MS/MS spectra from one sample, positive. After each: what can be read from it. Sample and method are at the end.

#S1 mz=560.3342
strong (>30%): 184.073 542.324 [C28H49NO7P+ (loss of H2O)] 543.328
medium (5-30%): 104.106 [C5H14NO+] 124.999 [C2H6O4P+] 185.076 544.336 560.335
weak (<5%): 86.095 105.112 545.353
Interpretation: Likely the lipid LPC 20:4;O (C28H50NO8P, [M+H]+). Elutes at 6.6 min.

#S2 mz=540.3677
strong (>30%): 184.072 540.362 [C26H55NO8P+ (precursor)]
medium (5-30%): 85.028 [C4H5O2+] 86.096 [C5H12N+] 104.104 105.110 109.098 119.085 [C9H11+] 125.003 135.114 137.089 153.161 162.995 163.018 165.127 [C11H17O+] 223.074 247.171 250.043 258.110 [C8H21NO6P+] 281.806 326.838 337.109 339.976 354.810 358.935 436.869 498.460 507.498
Interpretation: Ion formula C26H55NO8P+; adduct and structure open. This scan alone may not settle the call. Elutes at 6.6 min.

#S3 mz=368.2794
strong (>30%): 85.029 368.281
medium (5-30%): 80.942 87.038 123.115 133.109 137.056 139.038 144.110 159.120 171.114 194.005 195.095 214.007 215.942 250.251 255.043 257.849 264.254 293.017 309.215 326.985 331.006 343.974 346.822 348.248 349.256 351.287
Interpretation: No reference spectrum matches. Formula: undetermined. Small ions: 139.038 C7H7O3+, 85.029 C4H5O2+. Elutes at 6.6 min.

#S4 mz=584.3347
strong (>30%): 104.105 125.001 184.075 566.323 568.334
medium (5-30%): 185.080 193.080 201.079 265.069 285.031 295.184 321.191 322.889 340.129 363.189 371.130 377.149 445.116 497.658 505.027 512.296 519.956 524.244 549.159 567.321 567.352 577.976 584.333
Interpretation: Ion formula C30H51NO8P+; adduct and structure open. Elutes at 6.6 min.

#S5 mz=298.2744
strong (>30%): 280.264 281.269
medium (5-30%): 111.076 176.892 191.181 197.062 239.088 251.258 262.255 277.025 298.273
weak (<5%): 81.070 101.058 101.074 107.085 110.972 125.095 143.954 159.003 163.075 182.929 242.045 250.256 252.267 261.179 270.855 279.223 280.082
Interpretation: Ion formula C18H36NO2+; adduct and structure open. Elutes at 6.6 min.

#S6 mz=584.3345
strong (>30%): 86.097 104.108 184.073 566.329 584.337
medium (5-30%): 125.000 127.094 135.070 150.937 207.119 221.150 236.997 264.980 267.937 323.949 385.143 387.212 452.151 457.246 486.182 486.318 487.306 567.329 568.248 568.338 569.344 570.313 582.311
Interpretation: Ion formula C30H51NO8P+; adduct and structure open. Elutes at 6.7 min.

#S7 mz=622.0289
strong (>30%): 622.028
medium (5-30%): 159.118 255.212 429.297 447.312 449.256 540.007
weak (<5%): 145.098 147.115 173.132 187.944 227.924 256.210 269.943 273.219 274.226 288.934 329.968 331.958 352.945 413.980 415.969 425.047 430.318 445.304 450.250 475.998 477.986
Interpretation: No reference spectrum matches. Formula: undetermined. Small ions: 173.132 C13H17+. Elutes at 6.7 min.

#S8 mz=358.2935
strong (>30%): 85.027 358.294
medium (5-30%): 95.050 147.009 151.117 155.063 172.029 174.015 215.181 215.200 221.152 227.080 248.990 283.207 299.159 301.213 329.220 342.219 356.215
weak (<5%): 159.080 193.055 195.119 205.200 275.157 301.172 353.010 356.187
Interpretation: Best ion formula, uncertain: C20H40NO4+. This scan alone may not settle the call. Elutes at 6.7 min.

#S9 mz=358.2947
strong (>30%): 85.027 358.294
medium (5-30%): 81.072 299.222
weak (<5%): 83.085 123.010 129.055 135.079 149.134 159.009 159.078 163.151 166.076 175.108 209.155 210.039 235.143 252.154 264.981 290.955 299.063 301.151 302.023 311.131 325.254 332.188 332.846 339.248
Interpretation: Best ion formula, uncertain: C20H40NO4+. Elutes at 6.8 min.

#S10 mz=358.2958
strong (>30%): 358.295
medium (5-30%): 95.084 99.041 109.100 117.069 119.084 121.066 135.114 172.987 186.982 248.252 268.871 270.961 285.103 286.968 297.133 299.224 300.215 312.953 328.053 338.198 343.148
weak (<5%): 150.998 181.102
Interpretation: Best ion formula, uncertain: C20H40NO4+. This scan alone may not settle the call. Elutes at 6.8 min.

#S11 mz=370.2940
strong (>30%): 85.028 [C4H5O2+] 370.295 [C21H40NO4+ (precursor)]
medium (5-30%): 268.263 [C17H34NO+ (loss of C4H6O3)]
weak (<5%): 86.030 91.055 93.072 100.115 121.098 125.132 [C9H17+] 135.114 144.101 [C7H14NO2+] 149.132 [C11H17+] 191.179 [C14H23+ (loss of C7H17NO4)] 197.023 202.105 212.051 227.203 239.106 247.942 270.109 285.172 289.135 309.208 312.227 312.901 315.231 342.781 357.161
Interpretation: Best ion formula, uncertain: C21H40NO4+. Elutes at 6.8 min.

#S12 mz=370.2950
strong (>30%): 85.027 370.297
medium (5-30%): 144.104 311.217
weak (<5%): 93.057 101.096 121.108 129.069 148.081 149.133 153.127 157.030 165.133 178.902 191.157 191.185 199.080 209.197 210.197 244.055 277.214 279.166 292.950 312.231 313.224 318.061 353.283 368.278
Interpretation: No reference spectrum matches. Formula: undetermined. Small ions: 153.127 C10H17O+, 101.096 C6H13O+. Elutes at 6.9 min.

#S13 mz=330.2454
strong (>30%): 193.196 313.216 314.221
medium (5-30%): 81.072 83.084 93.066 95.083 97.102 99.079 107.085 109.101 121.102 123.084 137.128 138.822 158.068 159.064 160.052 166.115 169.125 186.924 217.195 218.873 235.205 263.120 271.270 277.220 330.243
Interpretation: Best ion formula, uncertain: C18H36NO2S+. This scan alone may not settle the call. Elutes at 6.9 min.

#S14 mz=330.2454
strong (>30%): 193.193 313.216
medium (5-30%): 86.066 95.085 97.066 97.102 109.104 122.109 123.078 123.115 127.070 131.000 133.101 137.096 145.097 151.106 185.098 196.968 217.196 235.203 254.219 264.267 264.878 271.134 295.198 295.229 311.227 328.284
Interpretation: Best ion formula, uncertain: C18H36NO2S+. This scan alone may not settle the call. Elutes at 6.9 min.

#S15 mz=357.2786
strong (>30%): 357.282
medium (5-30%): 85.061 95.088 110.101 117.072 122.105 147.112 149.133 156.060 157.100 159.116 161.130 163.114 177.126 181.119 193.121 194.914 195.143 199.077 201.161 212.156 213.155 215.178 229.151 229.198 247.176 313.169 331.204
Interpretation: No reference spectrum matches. Formula: undetermined. Small ions: 159.116 C12H15+, 147.112 C6H15N2O2+. Elutes at 7.0 min.

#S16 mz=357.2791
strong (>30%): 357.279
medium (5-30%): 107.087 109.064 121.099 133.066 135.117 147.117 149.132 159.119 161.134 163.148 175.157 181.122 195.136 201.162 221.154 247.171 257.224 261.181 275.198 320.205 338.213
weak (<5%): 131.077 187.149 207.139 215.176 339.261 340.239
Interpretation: Ion formula C24H37O2+; adduct and structure open. Elutes at 7.0 min.

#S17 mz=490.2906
strong (>30%): 104.107 431.215 490.292
medium (5-30%): 86.096 146.981 184.077 285.248 286.243 432.219 487.280 487.780 488.287
weak (<5%): 107.085 119.090 139.114 162.948 176.992 177.167 203.008 268.878 411.150 421.156 421.935 433.208 435.203 446.967 451.311 488.220
Interpretation: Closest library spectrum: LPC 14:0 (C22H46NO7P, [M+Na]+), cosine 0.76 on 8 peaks; too weak to name it. Formula: undetermined. Mass differences fit C3H9N to 431.215. Small ions: 104.107 C5H14NO+, 86.096 C5H12N+. Elutes at 7.0 min.

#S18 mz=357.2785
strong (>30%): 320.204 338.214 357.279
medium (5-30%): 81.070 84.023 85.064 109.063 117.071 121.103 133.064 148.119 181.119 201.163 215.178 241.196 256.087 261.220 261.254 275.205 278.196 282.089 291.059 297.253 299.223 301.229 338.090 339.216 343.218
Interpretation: Best ion formula, uncertain: C24H37O2+. Much of the strong signal is not assigned to this ion. Elutes at 7.0 min.

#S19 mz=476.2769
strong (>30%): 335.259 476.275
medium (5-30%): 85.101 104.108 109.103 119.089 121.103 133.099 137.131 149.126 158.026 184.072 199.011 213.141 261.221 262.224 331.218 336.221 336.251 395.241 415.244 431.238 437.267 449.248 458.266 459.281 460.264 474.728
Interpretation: Best ion formula, uncertain: C23H43NO7P+. Elutes at 7.1 min.

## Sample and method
Source: Homo sapiens
Acquired on: maXis 4G
Preparation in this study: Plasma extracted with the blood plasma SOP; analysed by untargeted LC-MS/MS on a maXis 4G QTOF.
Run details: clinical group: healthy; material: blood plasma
Title: Nobel twin study blood plasma
